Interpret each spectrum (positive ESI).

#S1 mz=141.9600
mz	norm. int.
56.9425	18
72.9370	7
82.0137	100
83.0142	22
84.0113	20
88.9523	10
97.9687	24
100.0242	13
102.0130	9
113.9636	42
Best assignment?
Reads as iron adduct ion (FeC3H4NO2+). tR 60 s.

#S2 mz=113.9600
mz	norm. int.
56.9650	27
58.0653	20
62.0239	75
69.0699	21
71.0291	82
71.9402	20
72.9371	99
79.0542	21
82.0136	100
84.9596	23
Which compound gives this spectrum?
Likely inorganic or metal-containing ion. This scan alone may not settle the call. tR 60 s.

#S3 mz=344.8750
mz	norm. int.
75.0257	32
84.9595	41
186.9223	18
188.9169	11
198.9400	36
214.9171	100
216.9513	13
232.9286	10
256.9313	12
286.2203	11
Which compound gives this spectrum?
Likely inorganic or metal-containing ion. tR 60 s.

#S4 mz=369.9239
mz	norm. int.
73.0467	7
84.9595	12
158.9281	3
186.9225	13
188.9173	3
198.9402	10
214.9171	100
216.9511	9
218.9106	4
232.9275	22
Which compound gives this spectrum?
Likely inorganic or metal-containing ion. tR 60 s.

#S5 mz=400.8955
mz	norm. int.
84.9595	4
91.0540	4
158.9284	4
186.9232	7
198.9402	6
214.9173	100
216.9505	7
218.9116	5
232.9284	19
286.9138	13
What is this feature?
Likely inorganic or metal-containing ion. tR 60 s.

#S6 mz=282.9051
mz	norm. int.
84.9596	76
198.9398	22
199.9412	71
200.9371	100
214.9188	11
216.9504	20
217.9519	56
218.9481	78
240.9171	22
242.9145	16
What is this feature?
Likely inorganic or metal-containing ion. tR 61 s.

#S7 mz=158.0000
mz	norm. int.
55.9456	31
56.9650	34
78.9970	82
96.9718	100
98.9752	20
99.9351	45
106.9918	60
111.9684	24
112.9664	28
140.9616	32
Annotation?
Likely inorganic or metal-containing ion. tR 61 s.

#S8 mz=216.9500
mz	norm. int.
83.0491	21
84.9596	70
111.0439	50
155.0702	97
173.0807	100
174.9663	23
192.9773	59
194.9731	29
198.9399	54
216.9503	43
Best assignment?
Neutral losses: H2O to 198.9399. No formula scored well. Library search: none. tR 61 s.

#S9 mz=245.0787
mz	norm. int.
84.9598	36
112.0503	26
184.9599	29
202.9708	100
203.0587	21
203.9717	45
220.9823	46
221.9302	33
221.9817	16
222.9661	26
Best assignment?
Composition C12H14NaO4+; not identified further. Another ion of the same compound would help confirm this. Some main peaks are unassigned, so the spectrum may be mixed. tR 61 s.

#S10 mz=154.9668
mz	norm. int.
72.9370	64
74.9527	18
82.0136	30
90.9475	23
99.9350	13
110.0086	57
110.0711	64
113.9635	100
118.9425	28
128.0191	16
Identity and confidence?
Likely inorganic or metal-containing ion. tR 62 s.

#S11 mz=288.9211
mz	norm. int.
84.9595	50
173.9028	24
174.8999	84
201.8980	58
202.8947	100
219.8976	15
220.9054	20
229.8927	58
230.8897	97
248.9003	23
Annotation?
Likely inorganic or metal-containing ion. tR 62 s.

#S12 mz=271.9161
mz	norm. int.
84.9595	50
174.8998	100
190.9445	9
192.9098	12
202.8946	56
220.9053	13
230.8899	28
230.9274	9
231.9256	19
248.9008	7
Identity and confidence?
Likely inorganic or metal-containing ion. tR 63 s.

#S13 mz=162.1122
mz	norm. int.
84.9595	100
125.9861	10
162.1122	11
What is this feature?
Composition C7H16NO3+; not identified further. Some main peaks are unassigned, so the spectrum may be mixed. tR 63 s.

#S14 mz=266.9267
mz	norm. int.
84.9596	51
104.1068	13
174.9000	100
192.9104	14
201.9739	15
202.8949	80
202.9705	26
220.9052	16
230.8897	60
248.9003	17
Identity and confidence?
Likely inorganic or metal-containing ion. tR 63 s.

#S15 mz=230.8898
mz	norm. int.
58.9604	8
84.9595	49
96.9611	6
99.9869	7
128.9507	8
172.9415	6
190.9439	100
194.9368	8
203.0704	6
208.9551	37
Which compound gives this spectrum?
Likely inorganic or metal-containing ion. tR 63 s.

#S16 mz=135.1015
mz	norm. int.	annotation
55.9456	5
56.9651	17
70.9797	8
73.0648	100	C4H9O+ from *CCOCC
74.0680	5
78.9970	12
88.9524	5
89.0596	21	C4H9O2+ (loss of C2H6O)
99.9351	52
117.9456	15
Annotation?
[M+H]+ of C6H14O3, probably 2-(2-Ethoxyethoxy)ethanol, CCOCCOCCO. Class: Organooxygen compounds. tR 64 s.
Structure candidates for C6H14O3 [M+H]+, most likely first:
  2-(2-Ethoxyethoxy)ethanol, CCOCCOCCO, p=77%
  other, p=23%

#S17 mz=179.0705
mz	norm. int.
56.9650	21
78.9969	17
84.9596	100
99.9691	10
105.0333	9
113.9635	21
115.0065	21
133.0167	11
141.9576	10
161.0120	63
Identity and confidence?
Ion formula probably C10H11O3+. Some main peaks are unassigned, so the spectrum may be mixed. tR 64 s.

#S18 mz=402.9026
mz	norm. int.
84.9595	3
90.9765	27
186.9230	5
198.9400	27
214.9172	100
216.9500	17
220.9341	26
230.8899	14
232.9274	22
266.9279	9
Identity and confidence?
Likely inorganic or metal-containing ion. tR 65 s.

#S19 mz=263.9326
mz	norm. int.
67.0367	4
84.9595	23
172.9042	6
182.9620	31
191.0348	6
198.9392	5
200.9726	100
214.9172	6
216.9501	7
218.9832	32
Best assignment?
Likely inorganic or metal-containing ion. tR 65 s.

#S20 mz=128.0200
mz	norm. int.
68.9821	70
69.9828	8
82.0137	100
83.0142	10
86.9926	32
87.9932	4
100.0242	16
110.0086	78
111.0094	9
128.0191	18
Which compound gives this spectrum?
Reads as magnesium adduct ion (MgC3H6NO3+). tR 65 s.

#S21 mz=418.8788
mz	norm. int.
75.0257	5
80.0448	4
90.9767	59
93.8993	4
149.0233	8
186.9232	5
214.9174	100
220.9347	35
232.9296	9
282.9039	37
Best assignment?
Likely inorganic or metal-containing ion. tR 66 s.

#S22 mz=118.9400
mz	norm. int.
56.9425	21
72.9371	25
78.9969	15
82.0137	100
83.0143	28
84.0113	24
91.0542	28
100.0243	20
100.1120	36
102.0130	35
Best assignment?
No formula scored well. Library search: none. tR 67 s.

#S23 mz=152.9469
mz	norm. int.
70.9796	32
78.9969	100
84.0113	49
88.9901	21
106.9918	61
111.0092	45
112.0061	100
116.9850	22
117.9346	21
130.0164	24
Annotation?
No formula scored well. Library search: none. tR 67 s.

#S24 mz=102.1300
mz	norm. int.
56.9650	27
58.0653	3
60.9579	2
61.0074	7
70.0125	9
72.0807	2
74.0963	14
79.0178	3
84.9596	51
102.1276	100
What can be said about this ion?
Likely formula C6H15N ([M+H]+, ion C6H16N+). tR 68 s.

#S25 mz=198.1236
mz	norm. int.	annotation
60.0810	28	C3H10N+ protonated trimethylamine
69.0700	7	C5H9+ (loss of C4H7N3O2)
78.9968	9
95.0603	100	C5H7N2+ (loss of C4H9NO2)
106.9917	10
110.0085	13
154.1337	74	C8H16N3+ (loss of CO2)
157.0835	7
158.0030	9
198.1242	17	C9H16N3O2+ (precursor)
What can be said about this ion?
[M+H]+ of C9H15N3O2, probably Hercynine, C[N+](C)(C)C(Cc1cnc[nH]1)C(=O)[O-]. tR 68 s.
Structure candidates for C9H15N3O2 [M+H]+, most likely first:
  Hercynine, C[N+](C)(C)C(Cc1cnc[nH]1)C(=O)[O-], p=73%
  other, p=27%

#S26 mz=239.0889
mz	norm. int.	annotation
59.0491	4	C3H7O+ (loss of C7H9NaO4)
84.9595	11
90.9766	9
91.0541	4	C7H7+ (loss of C3H9NaO5)
95.0855	3	C7H11+ (loss of C3H5NaO5)
105.0334	31	C7H5O+ (loss of C3H11NaO4)
163.0749	22	C10H11O2+ (loss of H5NaO3)
198.9397	4
220.9713	3
239.0880	100	C10H16NaO5+ (precursor)
What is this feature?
Tentatively Lactone G (AA-DEG), O=C1CCCCC(=O)OCCOCCO1 (C10H16O5, [M+Na]+). Another ion of the same compound would help confirm this. tR 69 s.

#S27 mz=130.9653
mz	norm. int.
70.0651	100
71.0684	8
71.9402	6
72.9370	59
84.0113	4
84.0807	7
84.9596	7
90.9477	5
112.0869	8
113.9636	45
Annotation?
Reads as iron adduct ion (FeC2H5NO2+). This scan alone may not settle the call. tR 69 s.

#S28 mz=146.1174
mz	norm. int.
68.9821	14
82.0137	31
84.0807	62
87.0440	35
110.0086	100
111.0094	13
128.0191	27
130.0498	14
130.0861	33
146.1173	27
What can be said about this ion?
Ion formula probably C7H16NO2+. Some main peaks are unassigned, so the spectrum may be mixed. tR 70 s.

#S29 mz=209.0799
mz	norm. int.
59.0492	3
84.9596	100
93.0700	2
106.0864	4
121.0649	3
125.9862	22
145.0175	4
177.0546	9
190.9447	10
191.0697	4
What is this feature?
Ion formula probably C11H13O4+. Some main peaks are unassigned, so the spectrum may be mixed. tR 70 s.

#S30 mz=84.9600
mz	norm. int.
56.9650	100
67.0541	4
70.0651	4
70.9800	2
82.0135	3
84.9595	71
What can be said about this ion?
Likely inorganic or metal-containing ion. tR 70 s.

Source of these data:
Organisms in the study include: Bacteria, Fungi
Acquired on: Q Exactive Plus
Preparation in this study: Wood shavings (20 mg) extracted in 50/50 methanol/water overnight; swabs extracted in ethanol; dried and reconstituted in 5% acetonitrile/water with 0.1% formic acid; reverse phase LC-MS/MS on Q Exactive Plus.
Study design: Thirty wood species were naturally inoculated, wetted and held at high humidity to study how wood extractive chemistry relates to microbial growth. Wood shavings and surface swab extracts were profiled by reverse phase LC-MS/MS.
Run details: extract: ethanol swab extract; material: surface swab extract (ethanol) of wetted wood coupon; method: reverse phase LC-MS/MS, Q Exactive Plus
Title: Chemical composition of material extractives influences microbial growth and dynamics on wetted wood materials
